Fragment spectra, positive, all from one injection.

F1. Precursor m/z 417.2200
strong (>30%): 119.0532 [C5H11OS+] 120.0529
medium (5-30%): 121.0613 [C3H9N2O3+] 126.9990 278.1103 279.1110 296.1055 297.1173 [C18H19NOS+•] 399.2610
weak (<5%): 91.0489 127.9828 133.0312 [C5H9O2S+] 133.9547 295.1331 [C19H19O3+]
Result: Tentative composition C23H33N2O3S+. This scan alone may not settle the call. Retention time: 10.0 min.

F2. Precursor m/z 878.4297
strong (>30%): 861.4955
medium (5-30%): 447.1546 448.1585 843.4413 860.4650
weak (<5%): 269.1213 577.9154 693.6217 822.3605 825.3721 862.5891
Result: Tentative composition C48H64NO14+. This ion alone may not settle the call. Some main peaks are unassigned, so the spectrum may be mixed. Retention time: 10.0 min.

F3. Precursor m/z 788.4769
strong (>30%): 105.0698 [C8H9+] 121.0647 [C8H9O+] 133.0857 [C6H13O3+]
medium (5-30%): 131.0702 [C6H11O3+] 131.0853 [C10H11+] 147.0802 [C10H11O+] 149.0959 [C10H13O+] 165.0908 [C10H13O2+] 177.1121 [C8H17O4+] 184.0732 [C9H12O4+•] 223.1121 [C16H15O+] 225.1272 [C16H17O+] 269.1532 [C18H21O2+] 603.5349
Result: Ion C40H70NO14+, likely [M+NH4]+ of C40H66O14; structure open. Retention time: 10.1 min.

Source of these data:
Sample origin: Homo sapiens
MS platform: LTQ Orbitrap Velos
Preparation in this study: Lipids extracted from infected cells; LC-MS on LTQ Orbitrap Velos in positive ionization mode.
Time: 48 h post-infection
Material: cells
Treatment: icSARS-CoV delta ORF6 mutant infection
Strain: 2B4
Method: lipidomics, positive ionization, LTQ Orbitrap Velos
Dose: MOI 5
Project: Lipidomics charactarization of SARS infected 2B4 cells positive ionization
